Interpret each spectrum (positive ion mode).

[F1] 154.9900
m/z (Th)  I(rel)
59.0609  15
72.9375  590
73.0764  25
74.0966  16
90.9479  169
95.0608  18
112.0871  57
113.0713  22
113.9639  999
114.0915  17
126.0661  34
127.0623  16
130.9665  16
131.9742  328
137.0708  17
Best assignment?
Likely inorganic or metal-containing ion. Observed at 556 s.

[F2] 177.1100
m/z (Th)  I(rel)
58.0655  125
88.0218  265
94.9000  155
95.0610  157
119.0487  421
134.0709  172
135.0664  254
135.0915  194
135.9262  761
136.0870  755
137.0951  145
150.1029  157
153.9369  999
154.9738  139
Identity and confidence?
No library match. No formula scored well. Low-mass fragments fit 95.0610 C5H7N2+, 58.0655 C3H8N+. Observed at 545 s.

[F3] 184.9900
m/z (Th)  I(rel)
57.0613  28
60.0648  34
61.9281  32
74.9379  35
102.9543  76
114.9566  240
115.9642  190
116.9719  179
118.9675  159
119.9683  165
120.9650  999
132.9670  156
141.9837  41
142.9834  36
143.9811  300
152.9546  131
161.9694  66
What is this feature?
Likely inorganic or metal-containing ion. Observed at 551 s.

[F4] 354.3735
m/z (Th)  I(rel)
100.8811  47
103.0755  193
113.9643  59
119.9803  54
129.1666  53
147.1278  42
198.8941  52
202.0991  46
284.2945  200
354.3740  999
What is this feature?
Composition C23H48NO+; not identified further. A better scan would help confirm this. Observed at 559 s.

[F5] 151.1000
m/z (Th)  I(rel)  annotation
50.0267  32
68.0498  97  C4H6N+ loss of C3H5N3
69.0451  452  C3H5N2+ loss of C4H6N2
83.0605  339  C4H7N2+ loss of C3H4N2
87.0042  75
88.0044  650
93.0448  175  C5H5N2+ loss of C2H6N2
97.0096  282
109.0762  686  C6H9N2+ loss of CH2N2
110.0602  96
110.0716  669  C5H8N3+ loss of C2H3N
110.0837  219
111.0203  227
111.0552  100
111.0668  86  C4H7N4+ loss of C3H4
111.0793  47
115.9640  62
123.0919  268
124.0760  51
124.0872  298  C6H10N3+ loss of HCN
133.0761  214
133.9747  71
134.0713  597  C7H8N3+ loss of NH3
135.0561  55
146.9744  49
151.0981  999  precursor
Best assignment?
Tentative composition C7H11N4+. Observed at 542 s.

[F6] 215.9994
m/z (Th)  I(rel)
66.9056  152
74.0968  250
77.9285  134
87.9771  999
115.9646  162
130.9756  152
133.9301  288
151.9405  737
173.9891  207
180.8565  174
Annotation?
Likely inorganic or metal-containing ion. Observed at 552 s.

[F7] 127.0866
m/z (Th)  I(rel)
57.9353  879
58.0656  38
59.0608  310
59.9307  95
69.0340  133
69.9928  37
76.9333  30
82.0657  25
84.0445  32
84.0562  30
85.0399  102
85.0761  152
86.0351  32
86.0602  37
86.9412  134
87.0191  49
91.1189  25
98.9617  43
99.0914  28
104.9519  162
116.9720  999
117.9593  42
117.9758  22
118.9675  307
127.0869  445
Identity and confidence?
Likely formula C6H10N2O ([M+H]+, ion C6H11N2O+). Observed at 553 s.

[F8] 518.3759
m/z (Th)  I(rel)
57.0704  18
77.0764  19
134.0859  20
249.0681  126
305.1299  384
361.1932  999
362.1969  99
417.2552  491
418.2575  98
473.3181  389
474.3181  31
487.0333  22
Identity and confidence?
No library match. Candidate ion formulas, none certain: C31H53NO3P+ 0.23. Neutral losses: C2H7N to 473.3181. Observed at 543 s.

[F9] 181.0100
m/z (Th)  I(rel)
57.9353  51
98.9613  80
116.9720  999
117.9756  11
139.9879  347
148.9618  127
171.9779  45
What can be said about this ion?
Likely inorganic or metal-containing ion. Observed at 554 s.

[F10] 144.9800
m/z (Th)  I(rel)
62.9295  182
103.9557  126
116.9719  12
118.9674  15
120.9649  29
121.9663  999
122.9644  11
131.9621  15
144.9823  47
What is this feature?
Likely inorganic or metal-containing ion. A better scan would help confirm this. Observed at 551 s.

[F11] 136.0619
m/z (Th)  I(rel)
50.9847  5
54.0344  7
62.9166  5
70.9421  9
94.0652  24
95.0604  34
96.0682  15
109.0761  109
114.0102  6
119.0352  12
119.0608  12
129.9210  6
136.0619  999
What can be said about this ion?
Tentative composition C5H6N5+. A better scan would help confirm this. Observed at 553 s.

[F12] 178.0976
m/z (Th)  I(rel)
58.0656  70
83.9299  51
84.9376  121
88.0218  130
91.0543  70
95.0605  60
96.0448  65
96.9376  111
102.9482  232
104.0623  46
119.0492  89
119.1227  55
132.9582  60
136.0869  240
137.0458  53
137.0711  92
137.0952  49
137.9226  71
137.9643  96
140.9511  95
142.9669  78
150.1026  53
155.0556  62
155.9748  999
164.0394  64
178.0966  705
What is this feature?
Tentative composition C9H12N3O+. This spectrum alone may not be enough to confirm it. Observed at 552 s.

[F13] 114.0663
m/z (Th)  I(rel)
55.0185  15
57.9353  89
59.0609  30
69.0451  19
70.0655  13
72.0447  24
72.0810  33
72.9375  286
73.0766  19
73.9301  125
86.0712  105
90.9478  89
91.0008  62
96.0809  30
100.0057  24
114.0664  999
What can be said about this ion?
Composition C4H8N3O+; not identified further. Observed at 561 s.

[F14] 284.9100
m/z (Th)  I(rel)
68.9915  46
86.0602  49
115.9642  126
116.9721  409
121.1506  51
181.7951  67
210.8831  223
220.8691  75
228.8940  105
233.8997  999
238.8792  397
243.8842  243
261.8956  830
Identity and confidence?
Likely inorganic or metal-containing ion. Observed at 559 s.

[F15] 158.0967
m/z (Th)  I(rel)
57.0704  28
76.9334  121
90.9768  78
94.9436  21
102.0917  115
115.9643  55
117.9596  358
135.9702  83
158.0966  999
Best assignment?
Likely inorganic or metal-containing ion. Observed at 552 s.

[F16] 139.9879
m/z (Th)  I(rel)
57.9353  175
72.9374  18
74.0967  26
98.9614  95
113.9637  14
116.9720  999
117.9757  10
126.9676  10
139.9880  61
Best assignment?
Likely inorganic or metal-containing ion. A better scan would help confirm this. Observed at 549 s.

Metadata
Organism: Mus musculus
Acquired on: Q Exactive
Preparation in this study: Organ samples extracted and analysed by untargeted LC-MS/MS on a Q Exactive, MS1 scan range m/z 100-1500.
Sex: female
Project: ABX 3D Mouse Plates 22-28
